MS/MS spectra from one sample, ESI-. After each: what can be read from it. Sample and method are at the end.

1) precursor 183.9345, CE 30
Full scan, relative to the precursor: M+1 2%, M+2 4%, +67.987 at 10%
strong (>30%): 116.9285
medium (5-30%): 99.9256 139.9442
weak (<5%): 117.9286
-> Likely inorganic or metal-containing ion. Confidence 0.80. Retention 14.3 min.

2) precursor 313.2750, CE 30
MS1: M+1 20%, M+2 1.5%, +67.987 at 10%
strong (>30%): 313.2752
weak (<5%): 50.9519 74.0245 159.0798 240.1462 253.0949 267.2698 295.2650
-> Composition C19H37O3-; not identified further. Retention 14.3 min.

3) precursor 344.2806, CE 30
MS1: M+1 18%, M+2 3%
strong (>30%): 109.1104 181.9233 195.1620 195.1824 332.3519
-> Best ion formula, uncertain: C19H38NO4-. Much of the strong signal is not assigned to this ion. Retention 14.4 min.

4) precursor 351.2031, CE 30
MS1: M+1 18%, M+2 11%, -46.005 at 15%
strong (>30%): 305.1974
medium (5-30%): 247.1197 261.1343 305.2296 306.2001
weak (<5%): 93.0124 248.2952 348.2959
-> Ranked ion formulas (unconfirmed): C16H31O8- (37% of fragment height); C17H27N4O4- (46% of fragment height); C17H35O3S2- (61% of fragment height). Assuming C16H31O8-: fragment formulas: 305.1974 C15H29O6-, 261.1343 C12H21O6-. Precursor loses CH2O2 to 305.1974. Retention 14.4 min.

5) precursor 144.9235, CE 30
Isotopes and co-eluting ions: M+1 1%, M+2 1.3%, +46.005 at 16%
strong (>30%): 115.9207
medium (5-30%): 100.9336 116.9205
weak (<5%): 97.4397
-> Likely inorganic or metal-containing ion. A better scan would help confirm this. Confidence 0.78. Retention 14.4 min.

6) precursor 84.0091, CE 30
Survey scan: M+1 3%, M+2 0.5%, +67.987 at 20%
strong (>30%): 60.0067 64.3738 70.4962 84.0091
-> Best ion formula, uncertain: C3H2NO2-. Possibly formed in the source. Much of the strong signal is not assigned to this ion. Retention 14.4 min.

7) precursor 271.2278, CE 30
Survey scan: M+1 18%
strong (>30%): 225.2223 [C15H29O- loss of CH2O2] 271.2279 [C16H31O3- (precursor)]
medium (5-30%): 180.9469
weak (<5%): 99.9256 224.9374 226.2257
-> Best ion formula, uncertain: C16H31O3-. Possibly formed in the source. Confidence 0.82. Retention 14.4 min.

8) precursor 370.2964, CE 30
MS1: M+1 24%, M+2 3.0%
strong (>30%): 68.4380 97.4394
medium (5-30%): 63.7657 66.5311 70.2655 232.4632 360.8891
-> Best ion formula, uncertain: C21H40NO4-. A better scan would help confirm this. Much of the strong signal is not assigned to this ion. Retention 14.5 min.

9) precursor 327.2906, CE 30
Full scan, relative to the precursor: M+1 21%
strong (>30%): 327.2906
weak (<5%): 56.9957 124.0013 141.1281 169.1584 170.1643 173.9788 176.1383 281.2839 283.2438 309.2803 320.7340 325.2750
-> Composition C20H39O3-; not identified further. Retention 14.5 min.

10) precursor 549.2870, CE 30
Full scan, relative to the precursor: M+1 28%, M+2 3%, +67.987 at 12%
strong (>30%): 96.9600 [HO4S-] 481.2997 [C27H45O5S- loss of CHNaO2] 549.2867 [C28H46NaO7S- (precursor)]
medium (5-30%): 482.3034
-> Best ion formula, uncertain: C28H46NaO7S-. Another ion of the same compound would help confirm this. Confidence 0.55. Retention 14.6 min.

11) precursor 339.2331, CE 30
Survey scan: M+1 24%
strong (>30%): 163.1127 [C11H15O- loss of C12H16O] 339.2326 [C23H31O2- (precursor)]
weak (<5%): 164.1160
-> [M-H]- of C23H32O2, probably 2,2`-Methylenebis(6-tert-butyl-p-cresol), Cc1cc(Cc2cc(C)cc(C(C)(C)C)c2O)c(O)c(C(C)(C)C)c1. Likely class: Benzene and substituted derivatives. Confidence 0.88. Retention 14.6 min.
Possible structures for C23H32O2 [M-H]- (probability): 2,2`-Methylenebis(6-tert-butyl-p-cresol), Cc1cc(Cc2cc(C)cc(C(C)(C)C)c2O)c(O)c(C(C)(C)C)c1: 0.88; none of these: 0.12

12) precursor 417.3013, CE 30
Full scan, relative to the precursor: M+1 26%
strong (>30%): 163.0764 [C10H11O2-] 417.3006 [C26H41O4- (precursor)]
medium (5-30%): 150.0685 [C9H10O2-•]
weak (<5%): 253.2169 [C16H29O2- loss of C10H12O2] 399.2888 [C26H39O3- loss of H2O]
-> Tentatively 11'-Carboxy-alpha-chromanol, Cc1c(C)c2c(c(C)c1O)CCC(C)(CCCC(C)CCCC(C)CCC(=O)O)O2 or a related isomer (C26H42O4, [M-H]-). Confidence 0.51. Retention 14.6 min.
Possible structures for C26H42O4 [M-H]- (probability): 11'-Carboxy-alpha-chromanol, Cc1c(C)c2c(c(C)c1O)CCC(C)(CCCC(C)CCCC(C)CCC(=O)O)O2: 0.51; none of these: 0.49

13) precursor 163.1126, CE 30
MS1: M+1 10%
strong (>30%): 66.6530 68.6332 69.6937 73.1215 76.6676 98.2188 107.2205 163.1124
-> Composition C11H15O-; not identified further. Possibly formed in the source. Much of the strong signal is not assigned to this ion. Retention 14.6 min.

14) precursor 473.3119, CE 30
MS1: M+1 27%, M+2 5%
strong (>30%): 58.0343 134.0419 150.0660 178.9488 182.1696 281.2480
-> Tentatively Sorbitan monooleate, CCCCCCCCC=CCCCCCCCC(=O)OCC(O)C1OCC(O)C1O or a related isomer (C24H44O6, [M+HCOO]-). Much of the strong signal is not assigned to this ion. Retention 14.6 min.

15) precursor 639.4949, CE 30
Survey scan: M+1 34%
strong (>30%): 241.2172 [C15H29O2-] 367.2599 [C20H35N2O4-] 397.2690 [C21H37N2O5-] 639.4955 [C36H67N2O7- (precursor)]
medium (5-30%): 74.0249 [C2H4NO2-] 87.0563 [C3H7N2O-] 99.0565 [C4H7N2O-] 104.0353 [C3H6NO3-] 113.0357 [C4H5N2O2-] 117.0669 [C4H9N2O2-] 131.0462 [C4H7N2O3-] 141.0664 [C6H9N2O2-] 292.2286 [C18H30NO2-] 310.2393 [C18H32NO3-] 323.2716 335.2703 [C20H35N2O2-] 368.2650
weak (<5%): 71.0581 73.8854 85.0322 109.8429 134.9799 136.9805 265.9450 270.2263 578.6318
-> Tentatively Topostin D (D640), CCCCCCCCCCCCCC(CC(=O)NCC(=O)NC(CO)C(=O)O)OC(=O)CCCCCCCCCCCC(C)C or a related isomer (C36H68N2O7, [M-H]-). Confidence 0.53. Retention 14.6 min.
Possible structures for C36H68N2O7 [M-H]- (probability): CC(C)CCCCCCCCCCCC(=O)OC(CCCCCCCCCCC(C)C)CC(=O)NCC(=O)NC(CO)C(=O)O: 0.24; NAGlySer 15:0/16:0, CCCCCCCCCCCCCCC(=O)OC(CCCCCCCC)CCCCCCC(=O)NCC(=O)NC(CO)C(=O)O: 0.16; Topostin D (D640), CCCCCCCCCCCCCC(CC(=O)NCC(=O)NC(CO)C(=O)O)OC(=O)CCCCCCCCCCCC(C)C: 0.08; none of these: 0.52

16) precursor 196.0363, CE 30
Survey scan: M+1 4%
strong (>30%): 84.0090 [C3H2NO2- loss of C4H4N2O2] 108.8490 140.0516
medium (5-30%): 53.0116
-> Best ion formula, uncertain: C7H6N3O4-. Confidence 0.79. Retention 14.7 min.
Possible structures for C7H7N3O4 [M-H]- (probability): nihydrazone, CC(=O)NN=Cc1ccc([N+](=O)[O-])o1: 0.28; 4-amino-2,6-dinitrotoluene, Cc1c([N+](=O)[O-])cc(N)cc1[N+](=O)[O-]: 0.04; none of these: 0.68

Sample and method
Mass spectrometer: Thermo Scientific Q Exactive Plus
